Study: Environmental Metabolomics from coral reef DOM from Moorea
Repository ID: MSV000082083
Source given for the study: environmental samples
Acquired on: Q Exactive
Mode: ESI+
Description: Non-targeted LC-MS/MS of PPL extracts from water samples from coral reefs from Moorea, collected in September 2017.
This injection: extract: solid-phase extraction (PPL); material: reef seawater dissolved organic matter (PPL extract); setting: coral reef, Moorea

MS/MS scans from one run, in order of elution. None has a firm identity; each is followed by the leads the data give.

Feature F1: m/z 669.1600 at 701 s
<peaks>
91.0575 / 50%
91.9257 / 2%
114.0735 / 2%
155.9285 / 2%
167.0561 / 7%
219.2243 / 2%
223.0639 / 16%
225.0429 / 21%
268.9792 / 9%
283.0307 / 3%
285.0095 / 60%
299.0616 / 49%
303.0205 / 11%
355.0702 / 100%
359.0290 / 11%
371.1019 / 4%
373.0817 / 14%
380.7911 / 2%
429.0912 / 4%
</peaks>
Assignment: Reads as siloxane background ion.

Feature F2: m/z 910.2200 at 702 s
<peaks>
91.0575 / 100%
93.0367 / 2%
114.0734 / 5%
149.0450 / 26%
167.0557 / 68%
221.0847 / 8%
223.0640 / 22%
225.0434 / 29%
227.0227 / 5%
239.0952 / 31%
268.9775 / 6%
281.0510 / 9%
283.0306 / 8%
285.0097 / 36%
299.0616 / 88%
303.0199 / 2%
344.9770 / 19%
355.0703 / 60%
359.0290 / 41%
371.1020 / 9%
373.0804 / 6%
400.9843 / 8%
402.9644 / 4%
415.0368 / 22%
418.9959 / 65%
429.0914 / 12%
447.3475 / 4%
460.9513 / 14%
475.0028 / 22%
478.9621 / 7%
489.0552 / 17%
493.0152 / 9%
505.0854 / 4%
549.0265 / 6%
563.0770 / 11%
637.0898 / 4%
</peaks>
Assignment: Reads as siloxane background ion.

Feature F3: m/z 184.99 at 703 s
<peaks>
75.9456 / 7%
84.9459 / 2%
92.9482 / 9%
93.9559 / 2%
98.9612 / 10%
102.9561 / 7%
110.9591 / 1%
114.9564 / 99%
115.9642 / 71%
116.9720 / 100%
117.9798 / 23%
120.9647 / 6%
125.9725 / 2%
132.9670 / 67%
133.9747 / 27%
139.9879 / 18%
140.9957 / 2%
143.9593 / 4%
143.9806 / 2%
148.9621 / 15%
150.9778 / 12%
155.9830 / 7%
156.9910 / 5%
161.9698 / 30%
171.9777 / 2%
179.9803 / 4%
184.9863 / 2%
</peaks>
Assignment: Reads as inorganic or metal-containing ion.

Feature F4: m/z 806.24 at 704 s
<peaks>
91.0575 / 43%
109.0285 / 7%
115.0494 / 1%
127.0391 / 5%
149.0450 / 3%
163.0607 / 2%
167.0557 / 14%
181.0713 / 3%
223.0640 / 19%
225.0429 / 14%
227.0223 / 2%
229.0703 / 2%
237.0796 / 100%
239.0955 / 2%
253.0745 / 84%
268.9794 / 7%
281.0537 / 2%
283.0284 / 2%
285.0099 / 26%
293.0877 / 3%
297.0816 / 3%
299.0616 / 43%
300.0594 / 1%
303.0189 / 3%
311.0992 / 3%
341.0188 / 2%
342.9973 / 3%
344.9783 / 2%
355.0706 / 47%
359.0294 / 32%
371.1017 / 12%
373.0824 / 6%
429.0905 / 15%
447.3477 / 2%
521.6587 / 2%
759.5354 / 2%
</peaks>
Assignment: Reads as siloxane background ion.

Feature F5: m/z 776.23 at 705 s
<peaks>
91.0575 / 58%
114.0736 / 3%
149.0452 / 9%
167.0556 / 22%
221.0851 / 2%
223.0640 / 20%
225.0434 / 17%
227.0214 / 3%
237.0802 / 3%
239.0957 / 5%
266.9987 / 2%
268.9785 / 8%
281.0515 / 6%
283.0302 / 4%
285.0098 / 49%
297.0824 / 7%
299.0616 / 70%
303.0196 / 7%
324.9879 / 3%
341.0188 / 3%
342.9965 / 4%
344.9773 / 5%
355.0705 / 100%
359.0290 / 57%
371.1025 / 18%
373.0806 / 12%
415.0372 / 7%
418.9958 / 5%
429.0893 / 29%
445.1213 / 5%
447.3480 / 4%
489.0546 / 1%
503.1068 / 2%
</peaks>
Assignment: Reads as siloxane background ion.

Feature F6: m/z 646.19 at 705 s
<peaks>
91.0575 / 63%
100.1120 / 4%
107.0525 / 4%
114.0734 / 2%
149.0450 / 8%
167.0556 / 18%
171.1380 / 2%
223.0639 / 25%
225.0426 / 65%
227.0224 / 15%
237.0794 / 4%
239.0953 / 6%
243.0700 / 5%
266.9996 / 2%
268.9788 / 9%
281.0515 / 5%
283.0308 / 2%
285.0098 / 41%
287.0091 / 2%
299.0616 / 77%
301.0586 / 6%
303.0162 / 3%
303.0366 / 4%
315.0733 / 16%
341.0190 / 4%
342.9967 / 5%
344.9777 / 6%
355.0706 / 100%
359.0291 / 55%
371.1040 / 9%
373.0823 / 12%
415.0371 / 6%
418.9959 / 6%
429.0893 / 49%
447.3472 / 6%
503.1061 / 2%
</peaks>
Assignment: Reads as siloxane background ion.

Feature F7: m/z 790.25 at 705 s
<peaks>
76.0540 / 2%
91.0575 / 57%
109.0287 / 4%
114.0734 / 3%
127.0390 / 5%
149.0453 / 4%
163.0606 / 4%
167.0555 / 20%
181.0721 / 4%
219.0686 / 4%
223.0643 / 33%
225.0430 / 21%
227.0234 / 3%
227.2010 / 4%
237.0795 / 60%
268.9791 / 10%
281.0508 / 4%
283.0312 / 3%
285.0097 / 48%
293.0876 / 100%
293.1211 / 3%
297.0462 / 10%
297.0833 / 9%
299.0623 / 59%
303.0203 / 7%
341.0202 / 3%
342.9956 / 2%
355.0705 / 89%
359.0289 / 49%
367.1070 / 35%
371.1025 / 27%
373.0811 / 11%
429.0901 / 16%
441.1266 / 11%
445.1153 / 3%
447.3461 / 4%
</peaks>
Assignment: Reads as siloxane background ion.

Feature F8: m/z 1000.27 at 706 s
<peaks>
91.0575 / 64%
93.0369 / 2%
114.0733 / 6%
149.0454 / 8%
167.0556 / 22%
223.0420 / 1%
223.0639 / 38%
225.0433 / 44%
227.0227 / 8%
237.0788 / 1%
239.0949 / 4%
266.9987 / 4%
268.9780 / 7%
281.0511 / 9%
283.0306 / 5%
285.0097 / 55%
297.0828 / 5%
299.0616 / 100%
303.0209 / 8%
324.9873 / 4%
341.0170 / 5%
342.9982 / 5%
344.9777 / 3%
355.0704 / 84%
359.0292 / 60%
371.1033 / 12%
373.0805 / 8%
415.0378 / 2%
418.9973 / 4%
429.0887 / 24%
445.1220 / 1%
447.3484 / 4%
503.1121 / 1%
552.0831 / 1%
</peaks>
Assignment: Reads as siloxane background ion.
